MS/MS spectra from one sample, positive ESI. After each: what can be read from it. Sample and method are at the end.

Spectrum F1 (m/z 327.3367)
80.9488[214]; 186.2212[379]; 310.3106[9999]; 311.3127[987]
[M+H]+ of C20H42N2O; a weak lead is N-(2-aminoethyl)octadecanamide, CCCCCCCCCCCCCCCCCC(=O)NCCN or something close to it. Estimated probability 0.51. Elutes at 6.0 min.
Peaks: 310.3106: C20H40NO+ loss of NH3
Candidates for C20H42N2O [M+H]+, with the chance of each: N-(2-aminoethyl)octadecanamide, CCCCCCCCCCCCCCCCCC(=O)NCCN: 39%; other: 61%

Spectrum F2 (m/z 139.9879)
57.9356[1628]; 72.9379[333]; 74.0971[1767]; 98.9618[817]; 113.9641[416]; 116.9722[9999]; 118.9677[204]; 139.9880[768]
Likely inorganic or metal-containing ion. Estimated probability 0.80. Elutes at 6.1 min.

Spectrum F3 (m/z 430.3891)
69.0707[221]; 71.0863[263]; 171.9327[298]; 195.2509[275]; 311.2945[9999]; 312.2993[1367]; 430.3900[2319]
Ion C25H52NO4+, likely [M]+ of C25H52NO4; structure open. Estimated probability 0.83. Elutes at 6.1 min.
Peaks: 430.3900: C25H52NO4+ (precursor); 311.2945: C20H39O2+
Candidates, with the chance of each: bis(2-hydroxyethyl)-methyl-(2-octadecanoyloxyethyl)azanium, CCCCCCCCCCCCCCCCCC(=O)OCC[N+](C)(CCO)CCO as [M]+: 55%; 2-(2-prop-2-enoxyethoxy)ethyl octadecanoate, C=CCOCCOCCOC(=O)CCCCCCCCCCCCCCCCC as [M+NH4]+: 4%; 2-[2-[2-(methylamino)ethoxy]ethoxy]ethyl octadecanoate, CCCCCCCCCCCCCCCCCC(=O)OCCOCCOCCNC as [M+H]+: 3%; other: 38%

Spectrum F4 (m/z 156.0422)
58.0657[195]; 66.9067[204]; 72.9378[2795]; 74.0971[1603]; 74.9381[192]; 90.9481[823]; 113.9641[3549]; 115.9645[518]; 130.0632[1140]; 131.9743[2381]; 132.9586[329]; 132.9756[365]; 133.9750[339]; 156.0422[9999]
By mass alone: 58.0657 C3H8N+. Formula: undetermined. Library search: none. Elutes at 7.7 min.

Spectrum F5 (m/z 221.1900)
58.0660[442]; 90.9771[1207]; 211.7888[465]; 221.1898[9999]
Best ion formula, uncertain: C15H25O+. This scan alone may not settle the call. Elutes at 10.2 min.

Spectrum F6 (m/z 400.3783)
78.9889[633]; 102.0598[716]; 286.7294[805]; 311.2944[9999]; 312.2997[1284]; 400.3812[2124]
The ion is C24H50NO3+. Elutes at 10.2 min.

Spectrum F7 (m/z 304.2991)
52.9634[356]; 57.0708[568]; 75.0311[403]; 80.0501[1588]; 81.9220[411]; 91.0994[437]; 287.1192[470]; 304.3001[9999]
[M]+ of C21H38N; a weak lead is Cetylpyridinium, CCCCCCCCCCCCCCCC[n+]1ccccc1 or something close to it. Likely class: Pyridines and derivatives. Estimated probability 0.66. Elutes at 10.3 min.
Peaks: 304.3001: C21H38N+ (precursor); 80.0501: C5H6N+; 57.0708: C4H9+
Candidates for C21H38N [M]+, with the chance of each: Cetylpyridinium, CCCCCCCCCCCCCCCC[n+]1ccccc1: 66%; other: 34%

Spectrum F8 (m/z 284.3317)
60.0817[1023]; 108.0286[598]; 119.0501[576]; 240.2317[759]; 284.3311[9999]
Best ion formula, uncertain: C19H42N+. Elutes at 10.3 min.

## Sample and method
Species named by the depositors: Rattus norvegicus
Instrument: Q Exactive
Study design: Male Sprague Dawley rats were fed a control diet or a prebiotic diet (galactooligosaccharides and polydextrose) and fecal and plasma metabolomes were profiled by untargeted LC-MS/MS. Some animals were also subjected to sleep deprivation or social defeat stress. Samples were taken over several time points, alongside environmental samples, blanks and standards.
Method: wash method
Study: ONR Primary - Stool and Plasma
Keywords: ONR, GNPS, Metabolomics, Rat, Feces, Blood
